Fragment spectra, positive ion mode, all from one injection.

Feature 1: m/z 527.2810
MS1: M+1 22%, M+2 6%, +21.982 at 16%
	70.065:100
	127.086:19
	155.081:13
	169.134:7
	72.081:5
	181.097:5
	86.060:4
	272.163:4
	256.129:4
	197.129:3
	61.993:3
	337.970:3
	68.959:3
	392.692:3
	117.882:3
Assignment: Ion formula probably C23H39N6O8+. Class: Polypeptides. Observed at 7.1 min. Collision energy 50.
Peak assignments: 70.065: C4H8N+; 72.081: C4H10N+; 86.060: C4H8NO+; 127.086: C6H11N2O+; 155.081: C7H11N2O2+; 169.134: C9H17N2O+; 181.097: C9H13N2O2+

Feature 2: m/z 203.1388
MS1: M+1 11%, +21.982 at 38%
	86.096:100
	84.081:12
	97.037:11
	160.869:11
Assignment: C9H19N2O3+; most likely C9H18N2O3 as [M+H]+. No structure assigned. Observed at 7.1 min. Collision energy 50.
Structure candidates for C9H18N2O3 [M+H]+, most likely first: 34% Ala-Leu, CC(C)CC(NC(=O)C(C)N)C(=O)O; 5% Leu-ala, CC(C)CC(N)C(=O)NC(C)C(=O)O; 61% none of these
Peak assignments: 84.081: C5H10N+ (loss of C4H9NO3); 86.096: C5H12N+ (loss of C4H7NO3)

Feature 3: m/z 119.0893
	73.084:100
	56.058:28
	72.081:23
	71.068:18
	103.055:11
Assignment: Losses from the precursor: CH2O2 to 73.084. Observed at 7.1 min. Collision energy 50.

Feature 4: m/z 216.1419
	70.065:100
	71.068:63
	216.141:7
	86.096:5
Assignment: Likely H-Pro-Val-OH, CC(C)C(NC(=O)C1CCCN1)C(=O)O or a close isomer (C10H18N2O3, [M+H]+). The selected precursor is its M+1 isotope peak. Observed at 7.1 min. Collision energy 50.

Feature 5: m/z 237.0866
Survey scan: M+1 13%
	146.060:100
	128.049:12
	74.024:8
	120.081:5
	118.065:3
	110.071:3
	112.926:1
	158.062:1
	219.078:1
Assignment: [M+H]+ of C11H12N2O4; a weak lead is 3-(3-hydroxy-2-oxo-2,3-dihydro-1H-indol-3-yl)-alanine, NC(CC1(O)C(=O)Nc2ccccc21)C(=O)O or something close to it. Observed at 7.1 min. Collision energy 50.
Structure candidates for C11H12N2O4 [M+H]+, most likely first: 40% 3-(3-hydroxy-2-oxo-2,3-dihydro-1H-indol-3-yl)-alanine, NC(CC1(O)C(=O)Nc2ccccc21)C(=O)O; 60% none of these
Peak assignments: 74.024: C2H4NO2+ (loss of C9H9NO2); 120.081: C8H10N+ (loss of C3H3NO4); 128.049: C9H6N+ (loss of C2H7NO4); 146.060: C9H8NO+ (loss of C2H5NO3)

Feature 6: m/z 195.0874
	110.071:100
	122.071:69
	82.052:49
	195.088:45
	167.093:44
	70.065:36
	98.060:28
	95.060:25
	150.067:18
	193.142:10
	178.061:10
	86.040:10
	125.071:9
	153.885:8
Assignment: [M+H]+ of C8H10N4O2; a weak lead is Cyclo(-Gly-His), O=C1CNC(=O)C(Cc2cnc[nH]2)N1 or something close to it. Observed at 7.1 min. Collision energy 50.
Structure candidates for C8H10N4O2 [M+H]+, most likely first: 63% Cyclo(-Gly-His), O=C1CNC(=O)C(Cc2cnc[nH]2)N1; 37% none of these
Peak assignments: 70.065: C4H8N+ (loss of C4H3N3O2); 95.060: C5H7N2+ (loss of C3H4N2O2); 98.060: C5H8NO+ (loss of C3H3N3O); 110.071: C5H8N3+ (loss of C3H3NO2); 122.071: C6H8N3+ (loss of C2H3NO2); 125.071: C6H9N2O+ (loss of C2H2N2O); 150.067: C7H8N3O+ (loss of CH3NO); 167.093: C7H11N4O+ (loss of CO); 178.061: C8H8N3O2+ (loss of NH3); 195.088: C8H11N4O2+ (precursor)

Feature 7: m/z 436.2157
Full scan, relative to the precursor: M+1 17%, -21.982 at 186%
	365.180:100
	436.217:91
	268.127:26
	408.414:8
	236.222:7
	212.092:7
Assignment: C18H31N5NaO6+; most likely C18H31N5O6 as [M+Na]+. No structure assigned. This scan alone may not settle the call. Observed at 7.1 min. Collision energy 50.
Structure candidates for C18H31N5O6 [M+Na]+, most likely first: 39% CC(N)C(=O)NC(C(=O)NCC(=O)N1CCCC1C(=O)NC(C)C(=O)O)C(C)C; 61% none of these
Peak assignments: 268.127: C10H19N3NaO4+ (loss of C8H12N2O2); 365.180: C15H26N4NaO5+ (loss of C3H5NO); 436.217: C18H31N5NaO6+ (precursor)

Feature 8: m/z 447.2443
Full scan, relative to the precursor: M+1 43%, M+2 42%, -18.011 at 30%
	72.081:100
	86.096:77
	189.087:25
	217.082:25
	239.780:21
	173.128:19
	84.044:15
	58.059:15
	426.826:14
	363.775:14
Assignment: C19H35N4O8+; most likely C19H34N4O8 as [M+H]+. No structure assigned. This scan alone may not settle the call. Observed at 7.1 min. Collision energy 50.
Structure candidates for C19H34N4O8 [M+H]+, most likely first: 12% CCC(C)C(N)C(=O)NC(C(=O)NC(C(=O)NC(CC(=O)O)C(=O)O)C(C)C)C(C)O (in silico); 88% none of these
Peak assignments: 72.081: C4H10N+; 84.044: C4H6NO+; 86.096: C5H12N+; 173.128: C8H17N2O2+; 189.087: C7H13N2O4+; 217.082: C8H13N2O5+

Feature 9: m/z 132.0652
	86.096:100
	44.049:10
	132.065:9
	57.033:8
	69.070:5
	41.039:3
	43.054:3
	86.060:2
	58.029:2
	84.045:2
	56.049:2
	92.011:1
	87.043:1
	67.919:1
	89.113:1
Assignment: Composition C5H10NO3+; not identified further. Much of the strong signal is not assigned to this ion. The spectrum may be mixed. Observed at 7.1 min. Collision energy 50.

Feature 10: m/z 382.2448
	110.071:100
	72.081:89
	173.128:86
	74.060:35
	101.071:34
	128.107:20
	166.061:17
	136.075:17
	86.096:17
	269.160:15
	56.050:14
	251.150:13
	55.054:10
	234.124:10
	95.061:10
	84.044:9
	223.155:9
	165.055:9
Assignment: [M+H]+ of C18H31N5O4; a weak lead is CCC(C)C(N)C(=O)NC(Cc1cnc[nH]1)C(=O)NC(CC(C)C)C(=O)O or something close to it. Class: Polypeptides. The spectrum may be mixed. Observed at 7.1 min. Collision energy 50.
Peak assignments: 55.054: C4H7+; 56.050: C3H6N+; 72.081: C4H10N+; 74.060: C3H8NO+; 84.044: C4H6NO+; 86.096: C5H12N+; 95.061: C5H7N2+; 101.071: C4H9N2O+; 110.071: C5H8N3+; 128.107: C7H14NO+; 136.075: C8H10NO+; 165.055: C9H9O3+; 166.061: C7H8N3O2+; 173.128: C8H17N2O2+; 223.155: C11H19N4O+ (loss of C7H13NO3); 234.124: C12H16N3O2+ (loss of C6H16N2O2); 251.150: C12H19N4O2+ (loss of C6H13NO2); 269.160: C12H21N4O3+ (loss of C6H11NO)

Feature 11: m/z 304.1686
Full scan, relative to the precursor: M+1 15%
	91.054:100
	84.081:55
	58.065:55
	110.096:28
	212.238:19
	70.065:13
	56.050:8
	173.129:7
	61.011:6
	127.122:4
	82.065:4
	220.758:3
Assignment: Ion formula probably C13H24N3O5+. The selected precursor is its M+2 isotope peak. Observed at 7.1 min. Collision energy 50.

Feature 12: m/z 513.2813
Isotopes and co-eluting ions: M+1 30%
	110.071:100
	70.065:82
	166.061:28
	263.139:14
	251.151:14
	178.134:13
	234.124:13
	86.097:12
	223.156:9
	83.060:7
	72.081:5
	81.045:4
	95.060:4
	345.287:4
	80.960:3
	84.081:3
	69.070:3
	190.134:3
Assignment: [M+H]+ of C26H36N6O5; a weak lead is Angiotensin I/II (5-8), CCC(C)C(N)C(=O)NC(Cc1cnc[nH]1)C(=O)N1CCCC1C(=O)NC(Cc1ccccc1)C(=O)O or something close to it. Class: Polypeptides. Observed at 7.1 min. Collision energy 50.
Structure candidates for C26H36N6O5 [M+H]+, most likely first: 55% Angiotensin I/II (5-8), CCC(C)C(N)C(=O)NC(Cc1cnc[nH]1)C(=O)N1CCCC1C(=O)NC(Cc1ccccc1)C(=O)O; 5% CC(C)CC(N)C(=O)NC(Cc1cnc[nH]1)C(=O)N1CCCC1C(=O)NC(Cc1ccccc1)C(=O)O (in silico); 40% none of these
Peak assignments: 70.065: C4H8N+; 72.081: C4H10N+; 81.045: C4H5N2+; 83.060: C4H7N2+; 86.097: C5H12N+; 95.060: C5H7N2+; 110.071: C5H8N3+; 166.061: C7H8N3O2+; 178.134: C10H16N3+; 223.156: C11H19N4O+; 234.124: C12H16N3O2+; 251.151: C12H19N4O2+; 263.139: C14H19N2O3+

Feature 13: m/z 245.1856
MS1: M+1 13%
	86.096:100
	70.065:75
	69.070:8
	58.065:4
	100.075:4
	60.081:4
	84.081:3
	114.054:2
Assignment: [M+H]+ of C12H24N2O3; a weak lead is H-Leu-Ile-OH, CCC(C)C(NC(=O)C(N)CC(C)C)C(=O)O or something close to it. Class: Carboxylic acids and derivatives. Observed at 7.1 min. Collision energy 50.
Peak assignments: 58.065: C3H8N+ (loss of C9H17NO3); 60.081: C3H10N+ (loss of C9H15NO3); 69.070: C5H9+ (loss of C7H16N2O3); 70.065: C4H8N+ (loss of C8H17NO3); 86.096: C5H12N+ (loss of C7H13NO3); 100.075: C5H10NO+ (loss of C7H15NO2)

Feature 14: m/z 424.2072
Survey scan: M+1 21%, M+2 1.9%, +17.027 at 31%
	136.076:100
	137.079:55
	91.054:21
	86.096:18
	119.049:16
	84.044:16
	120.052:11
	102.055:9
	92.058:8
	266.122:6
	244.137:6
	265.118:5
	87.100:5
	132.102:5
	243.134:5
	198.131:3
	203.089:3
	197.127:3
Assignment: [M+H]+ of C20H29N3O7; a weak lead is Tyr-Glu-Leu, CC(C)CC(NC(=O)C(CCC(=O)O)NC(=O)C(N)Cc1ccc(O)cc1)C(=O)O or something close to it. Observed at 7.1 min. Collision energy 50.
Structure candidates for C20H29N3O7 [M+H]+, most likely first: 6% Tyr-Glu-Leu, CC(C)CC(NC(=O)C(CCC(=O)O)NC(=O)C(N)Cc1ccc(O)cc1)C(=O)O; 4% Tyr-Glu-Ile, CCC(C)C(NC(=O)C(CCC(=O)O)NC(=O)C(N)Cc1ccc(O)cc1)C(=O)O; 90% none of these
Peak assignments: 84.044: C4H6NO+; 86.096: C5H12N+; 91.054: C7H7+; 102.055: C4H8NO2+; 119.049: C8H7O+; 132.102: C6H14NO2+; 136.076: C8H10NO+; 243.134: C11H19N2O4+ (loss of C9H11NO3); 265.118: C13H17N2O4+ (loss of C7H13NO3)

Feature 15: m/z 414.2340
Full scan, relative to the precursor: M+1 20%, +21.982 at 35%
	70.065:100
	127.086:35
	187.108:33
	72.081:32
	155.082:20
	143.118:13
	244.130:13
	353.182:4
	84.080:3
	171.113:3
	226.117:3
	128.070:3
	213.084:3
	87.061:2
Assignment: [M+H]+ of C18H31N5O6; a weak lead is CC(N)C(=O)NC(C(=O)NCC(=O)N1CCCC1C(=O)NC(C)C(=O)O)C(C)C or something close to it. Class: Polypeptides. Observed at 7.1 min. Collision energy 50.
Structure candidates for C18H31N5O6 [M+H]+, most likely first: 39% CC(N)C(=O)NC(C(=O)NCC(=O)N1CCCC1C(=O)NC(C)C(=O)O)C(C)C; 3% CC(NC(=O)C1CCCN1C(=O)CNC(=O)C(C)NC(=O)C(N)C(C)C)C(=O)O (in silico); 58% none of these
Peak assignments: 70.065: C4H8N+; 72.081: C4H10N+; 127.086: C6H11N2O+; 143.118: C7H15N2O+; 155.082: C7H11N2O2+; 187.108: C8H15N2O3+; 244.130: C10H18N3O4+ (loss of C8H14N2O2); 353.182: C16H25N4O5+ (loss of C2H7NO)

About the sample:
Organism: Escherichia coli
Acquired on: Thermo Orbitrap Exploris 240
Sample: time: 0 h; material: culture supernatant; strain: clinical isolate; dose: 4x MIC
Project: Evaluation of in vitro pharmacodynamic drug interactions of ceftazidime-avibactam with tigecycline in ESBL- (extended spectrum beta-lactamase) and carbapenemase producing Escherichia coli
